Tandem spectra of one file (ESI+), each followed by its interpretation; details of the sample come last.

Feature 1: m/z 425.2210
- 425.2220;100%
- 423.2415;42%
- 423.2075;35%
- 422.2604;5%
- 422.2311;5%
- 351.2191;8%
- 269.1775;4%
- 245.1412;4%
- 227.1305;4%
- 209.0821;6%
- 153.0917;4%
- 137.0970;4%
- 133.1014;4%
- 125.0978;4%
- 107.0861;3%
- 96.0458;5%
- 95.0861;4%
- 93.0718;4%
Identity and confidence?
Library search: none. No confident formula. Low-mass fragments fit 133.1014 C10H13+, 125.0978 C8H13O+, 107.0861 C8H11+, 96.0458 C5H6NO+, 95.0861 C7H11+. RT = 4.4 min

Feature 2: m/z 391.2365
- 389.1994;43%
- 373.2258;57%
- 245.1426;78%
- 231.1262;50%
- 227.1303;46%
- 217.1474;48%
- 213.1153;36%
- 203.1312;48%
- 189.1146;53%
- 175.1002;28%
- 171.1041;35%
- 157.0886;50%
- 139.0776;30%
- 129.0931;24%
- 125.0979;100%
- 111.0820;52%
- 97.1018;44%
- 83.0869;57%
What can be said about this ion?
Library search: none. No confident formula. Neutral losses: H2O to 373.2258. Low-mass fragments fit 125.0979 C8H13O+, 111.0820 C7H11O+, 97.1018 C7H13+, 83.0869 C6H11+. RT = 4.4 min

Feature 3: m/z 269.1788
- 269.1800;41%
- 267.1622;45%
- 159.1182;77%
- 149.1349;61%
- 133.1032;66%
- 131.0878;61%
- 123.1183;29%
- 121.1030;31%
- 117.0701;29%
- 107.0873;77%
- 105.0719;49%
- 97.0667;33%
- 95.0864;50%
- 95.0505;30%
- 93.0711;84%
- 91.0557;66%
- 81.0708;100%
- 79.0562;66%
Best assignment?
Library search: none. No confident formula. Low-mass fragments fit 123.1183 C9H15+, 121.1030 C9H13+, 95.0864 C7H11+, 93.0711 C7H9+, 91.0557 C7H7+, 81.0708 C6H9+. RT = 4.4 min

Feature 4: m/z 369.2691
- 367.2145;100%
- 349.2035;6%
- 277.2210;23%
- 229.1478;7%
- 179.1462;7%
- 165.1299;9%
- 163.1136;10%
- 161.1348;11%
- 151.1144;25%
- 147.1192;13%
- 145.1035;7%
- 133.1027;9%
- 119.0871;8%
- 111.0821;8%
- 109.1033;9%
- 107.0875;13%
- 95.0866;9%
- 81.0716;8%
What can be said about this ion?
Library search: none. No confident formula. Low-mass fragments fit 163.1136 C11H15O+, 133.1027 C10H13+, 119.0871 C9H11+, 111.0821 C7H11O+, 95.0866 C7H11+. RT = 4.4 min

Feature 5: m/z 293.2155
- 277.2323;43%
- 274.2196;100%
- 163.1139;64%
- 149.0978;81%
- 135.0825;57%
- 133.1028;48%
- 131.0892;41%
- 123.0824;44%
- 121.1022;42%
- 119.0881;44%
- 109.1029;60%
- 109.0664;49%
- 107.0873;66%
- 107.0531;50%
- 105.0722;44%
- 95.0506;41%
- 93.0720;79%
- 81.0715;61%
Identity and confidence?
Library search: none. No confident formula. RT = 4.5 min

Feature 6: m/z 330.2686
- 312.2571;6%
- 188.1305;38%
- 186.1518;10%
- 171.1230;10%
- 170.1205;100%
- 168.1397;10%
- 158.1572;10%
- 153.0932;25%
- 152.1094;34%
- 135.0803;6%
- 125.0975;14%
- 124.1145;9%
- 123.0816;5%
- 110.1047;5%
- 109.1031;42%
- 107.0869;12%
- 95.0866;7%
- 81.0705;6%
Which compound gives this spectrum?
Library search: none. No confident formula. Low-mass fragments fit 125.0975 C8H13O+, 107.0869 C8H11+, 95.0866 C7H11+, 81.0705 C6H9+. RT = 4.5 min

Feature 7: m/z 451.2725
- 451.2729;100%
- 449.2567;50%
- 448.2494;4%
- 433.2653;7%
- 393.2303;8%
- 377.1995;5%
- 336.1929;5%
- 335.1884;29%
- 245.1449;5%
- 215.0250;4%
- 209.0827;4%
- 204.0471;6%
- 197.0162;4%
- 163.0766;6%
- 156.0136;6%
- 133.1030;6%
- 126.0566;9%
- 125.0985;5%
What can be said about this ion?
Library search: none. No confident formula. Neutral losses: H2O to 433.2653. Low-mass fragments fit 133.1030 C10H13+, 126.0566 C6H8NO2+. RT = 4.5 min

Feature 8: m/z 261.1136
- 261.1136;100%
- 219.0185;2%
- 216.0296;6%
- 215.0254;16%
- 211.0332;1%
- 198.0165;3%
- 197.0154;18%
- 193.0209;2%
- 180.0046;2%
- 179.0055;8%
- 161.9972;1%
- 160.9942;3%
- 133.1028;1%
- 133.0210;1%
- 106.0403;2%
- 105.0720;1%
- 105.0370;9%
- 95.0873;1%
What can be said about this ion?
Tentative composition C15H17O4+. This scan alone may not settle the call. RT = 4.5 min

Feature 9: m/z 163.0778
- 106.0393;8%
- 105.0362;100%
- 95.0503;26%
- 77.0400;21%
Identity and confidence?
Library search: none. No confident formula. Low-mass fragments fit 95.0503 C6H7O+, 77.0400 C6H5+. RT = 4.5 min

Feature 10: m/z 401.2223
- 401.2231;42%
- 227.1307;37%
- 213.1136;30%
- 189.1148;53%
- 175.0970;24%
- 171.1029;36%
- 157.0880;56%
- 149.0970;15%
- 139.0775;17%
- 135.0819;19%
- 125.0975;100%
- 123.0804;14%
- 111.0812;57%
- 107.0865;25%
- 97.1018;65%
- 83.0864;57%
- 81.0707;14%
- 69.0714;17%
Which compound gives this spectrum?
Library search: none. No confident formula. Low-mass fragments fit 135.0819 C9H11O+, 125.0975 C8H13O+, 107.0865 C8H11+, 97.1018 C7H13+, 83.0864 C6H11+, 81.0707 C6H9+, 69.0714 C5H9+. RT = 4.6 min

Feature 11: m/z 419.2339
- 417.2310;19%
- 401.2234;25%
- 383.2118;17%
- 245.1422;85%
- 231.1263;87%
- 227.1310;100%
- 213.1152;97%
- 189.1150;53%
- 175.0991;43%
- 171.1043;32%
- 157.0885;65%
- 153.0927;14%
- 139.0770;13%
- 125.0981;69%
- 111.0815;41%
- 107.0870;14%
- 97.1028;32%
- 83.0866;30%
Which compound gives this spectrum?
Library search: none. Tentative formulas, best first: C26H31N2O3+ (score 0.65, explains 84%); C23H32FN2O4+ (score 0.09, explains 87%). If right, neutral C26H30N2O3, [M+H]+. Under C26H31N2O3+: fragment formulas: 401.2234 C26H29N2O2+, 383.2118 C26H27N2O+, 153.0927 C9H13O2+, 139.0770 C8H11O2+, 111.0815 C7H11O+, 107.0870 C8H11+, 97.1028 C7H13+, 83.0866 C6H11+. Neutral losses: H2O to 401.2234. RT = 4.6 min

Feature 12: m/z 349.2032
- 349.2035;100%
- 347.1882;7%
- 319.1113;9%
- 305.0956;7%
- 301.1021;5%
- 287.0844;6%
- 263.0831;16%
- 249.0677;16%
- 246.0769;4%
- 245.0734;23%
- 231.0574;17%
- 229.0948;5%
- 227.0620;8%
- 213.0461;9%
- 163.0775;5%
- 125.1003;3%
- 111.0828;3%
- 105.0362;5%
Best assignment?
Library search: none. No confident formula. RT = 4.6 min

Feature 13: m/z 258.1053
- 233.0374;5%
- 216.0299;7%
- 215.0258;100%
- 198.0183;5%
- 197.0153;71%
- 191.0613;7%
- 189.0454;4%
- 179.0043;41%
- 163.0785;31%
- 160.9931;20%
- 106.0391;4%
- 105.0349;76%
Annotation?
Reads as calcium adduct ion (CaC10H20NO4+). RT = 4.6 min

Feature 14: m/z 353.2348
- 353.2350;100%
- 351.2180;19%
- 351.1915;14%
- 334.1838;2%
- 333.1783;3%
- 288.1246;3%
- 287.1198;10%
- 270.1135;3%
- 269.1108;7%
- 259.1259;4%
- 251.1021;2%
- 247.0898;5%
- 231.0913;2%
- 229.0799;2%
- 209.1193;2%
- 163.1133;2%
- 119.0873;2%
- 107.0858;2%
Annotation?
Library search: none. No confident formula. Low-mass fragments fit 163.1133 C11H15O+, 119.0873 C9H11+, 107.0858 C8H11+. RT = 4.6 min

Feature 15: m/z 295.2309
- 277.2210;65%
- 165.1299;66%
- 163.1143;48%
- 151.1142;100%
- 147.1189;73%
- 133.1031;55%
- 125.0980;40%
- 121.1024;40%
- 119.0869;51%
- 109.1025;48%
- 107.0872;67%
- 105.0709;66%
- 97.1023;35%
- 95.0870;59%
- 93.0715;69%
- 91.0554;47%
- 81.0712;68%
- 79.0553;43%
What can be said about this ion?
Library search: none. No confident formula. Neutral losses: H2O to 277.2210. Low-mass fragments fit 95.0870 C7H11+, 93.0715 C7H9+, 91.0554 C7H7+, 81.0712 C6H9+, 79.0553 C6H7+. RT = 4.6 min

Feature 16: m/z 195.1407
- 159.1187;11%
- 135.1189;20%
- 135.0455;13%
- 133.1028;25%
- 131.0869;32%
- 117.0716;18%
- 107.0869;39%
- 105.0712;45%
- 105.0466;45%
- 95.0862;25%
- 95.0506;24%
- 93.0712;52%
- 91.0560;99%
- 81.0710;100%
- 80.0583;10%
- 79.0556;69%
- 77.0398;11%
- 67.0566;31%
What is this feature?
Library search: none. No confident formula. Low-mass fragments fit 133.1028 C10H13+, 107.0869 C8H11+, 105.0712 C8H9+, 95.0506 C6H7O+, 93.0712 C7H9+, 81.0710 C6H9+, 79.0556 C6H7+, 77.0398 C6H5+. RT = 4.7 min

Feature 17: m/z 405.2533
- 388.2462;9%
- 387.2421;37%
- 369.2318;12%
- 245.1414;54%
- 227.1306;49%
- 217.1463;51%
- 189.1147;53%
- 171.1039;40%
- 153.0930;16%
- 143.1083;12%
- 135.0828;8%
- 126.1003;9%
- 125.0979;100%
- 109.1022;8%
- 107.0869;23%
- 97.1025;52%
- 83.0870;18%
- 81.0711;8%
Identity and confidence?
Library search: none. No confident formula. Low-mass fragments fit 143.1083 C8H15O2+, 125.0979 C8H13O+, 109.1022 C8H13+, 107.0869 C8H11+, 97.1025 C7H13+, 83.0870 C6H11+, 81.0711 C6H9+. RT = 4.7 min

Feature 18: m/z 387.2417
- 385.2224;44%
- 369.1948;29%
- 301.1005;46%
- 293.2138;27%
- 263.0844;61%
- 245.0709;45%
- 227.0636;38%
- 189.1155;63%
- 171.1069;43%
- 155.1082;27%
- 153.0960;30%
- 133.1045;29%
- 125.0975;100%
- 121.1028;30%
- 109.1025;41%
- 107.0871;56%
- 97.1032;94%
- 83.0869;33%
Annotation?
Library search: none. No confident formula. Low-mass fragments fit 155.1082 C9H15O2+, 125.0975 C8H13O+, 121.1028 C9H13+, 109.1025 C8H13+, 107.0871 C8H11+, 83.0869 C6H11+. RT = 4.7 min

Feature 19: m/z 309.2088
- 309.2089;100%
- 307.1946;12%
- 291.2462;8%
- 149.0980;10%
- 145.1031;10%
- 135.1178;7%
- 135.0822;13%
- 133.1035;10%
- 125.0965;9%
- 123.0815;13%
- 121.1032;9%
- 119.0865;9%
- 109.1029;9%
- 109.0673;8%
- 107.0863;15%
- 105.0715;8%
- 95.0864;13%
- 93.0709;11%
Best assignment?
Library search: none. No confident formula. Low-mass fragments fit 149.0980 C10H13O+, 145.1031 C11H13+, 135.1178 C10H15+, 135.0822 C9H11O+, 119.0865 C9H11+, 109.1029 C8H13+, 107.0863 C8H11+, 105.0715 C8H9+, 95.0864 C7H11+, 93.0709 C7H9+. RT = 4.7 min

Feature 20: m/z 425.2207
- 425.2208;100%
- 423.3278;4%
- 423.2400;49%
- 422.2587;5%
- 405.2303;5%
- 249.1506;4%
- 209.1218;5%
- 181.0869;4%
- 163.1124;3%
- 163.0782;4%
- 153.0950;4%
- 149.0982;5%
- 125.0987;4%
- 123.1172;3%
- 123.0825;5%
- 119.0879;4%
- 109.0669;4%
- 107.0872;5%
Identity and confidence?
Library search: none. No confident formula. Low-mass fragments fit 123.1172 C9H15+, 107.0872 C8H11+. RT = 4.7 min

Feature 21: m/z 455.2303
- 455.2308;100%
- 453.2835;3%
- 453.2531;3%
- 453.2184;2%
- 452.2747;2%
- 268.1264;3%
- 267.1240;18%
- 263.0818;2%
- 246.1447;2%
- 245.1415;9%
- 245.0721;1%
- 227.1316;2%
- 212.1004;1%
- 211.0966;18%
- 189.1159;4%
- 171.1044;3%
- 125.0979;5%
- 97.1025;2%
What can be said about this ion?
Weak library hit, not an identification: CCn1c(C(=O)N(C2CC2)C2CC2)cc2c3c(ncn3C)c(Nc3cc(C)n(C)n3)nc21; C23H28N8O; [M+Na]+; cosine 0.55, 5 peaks. No confident formula. Low-mass fragments fit 125.0979 C8H13O+, 97.1025 C7H13+. RT = 4.8 min

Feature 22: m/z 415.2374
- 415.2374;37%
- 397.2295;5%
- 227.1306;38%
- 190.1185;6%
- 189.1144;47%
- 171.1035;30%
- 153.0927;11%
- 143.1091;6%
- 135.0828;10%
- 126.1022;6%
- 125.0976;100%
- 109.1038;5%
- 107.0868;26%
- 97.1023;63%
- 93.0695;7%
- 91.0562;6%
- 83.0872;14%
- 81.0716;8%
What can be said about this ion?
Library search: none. Tentative formulas, best first: C19H35N4O4S+ (score 0.09, explains 80%). Low-mass fragments fit 125.0976 C8H13O+, 107.0868 C8H11+, 97.1023 C7H13+. RT = 4.8 min

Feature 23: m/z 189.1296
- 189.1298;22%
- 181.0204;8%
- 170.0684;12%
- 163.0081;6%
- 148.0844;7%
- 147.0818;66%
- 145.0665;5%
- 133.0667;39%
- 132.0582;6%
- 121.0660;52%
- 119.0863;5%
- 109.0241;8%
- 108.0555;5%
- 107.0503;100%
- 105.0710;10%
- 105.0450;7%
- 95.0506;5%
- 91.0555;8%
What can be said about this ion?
Ion C13H17O+, likely [M+H]+ of C13H16O; structure open. RT = 4.8 min.
Assigned peaks: 189.1298 C13H17O+ (precursor); 147.0818 C10H11O+ (loss of C3H6); 145.0665 C10H9O+ (loss of C3H8); 121.0660 C8H9O+ (loss of C5H8); 119.0863 C9H11+ (loss of C4H6O); 107.0503 C7H7O+ (loss of C6H10); 105.0710 C8H9+ (loss of C5H8O); 95.0506 C6H7O+ (loss of C7H10); 91.0555 C7H7+ (loss of C6H10O)

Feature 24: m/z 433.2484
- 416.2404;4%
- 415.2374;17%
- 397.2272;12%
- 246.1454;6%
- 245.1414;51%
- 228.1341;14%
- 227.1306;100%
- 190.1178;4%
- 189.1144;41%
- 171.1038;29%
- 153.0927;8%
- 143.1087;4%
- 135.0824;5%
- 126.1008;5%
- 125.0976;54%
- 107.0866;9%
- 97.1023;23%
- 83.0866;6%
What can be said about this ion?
Reads as magnesium adduct ion (MgC18H39N3O5S+). RT = 4.8 min

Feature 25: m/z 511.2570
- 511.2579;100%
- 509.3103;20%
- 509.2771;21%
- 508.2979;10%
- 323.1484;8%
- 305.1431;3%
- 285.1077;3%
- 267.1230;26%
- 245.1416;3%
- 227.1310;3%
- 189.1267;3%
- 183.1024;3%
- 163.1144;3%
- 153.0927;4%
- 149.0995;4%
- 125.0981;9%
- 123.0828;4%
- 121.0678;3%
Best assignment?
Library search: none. No confident formula. RT = 4.9 min

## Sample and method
Organism listed for the study: Mus musculus
Mass spectrometer: impact
Study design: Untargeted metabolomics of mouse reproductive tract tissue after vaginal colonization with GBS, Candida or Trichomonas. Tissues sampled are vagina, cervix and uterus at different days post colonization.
Preparation in this study: Tissue extracts analysed by C18 reversed-phase UHPLC on a Bruker maXis Impact, positive polarity LC-MS/MS.
Run details: method: C18 RP-UHPLC positive maXis Impact
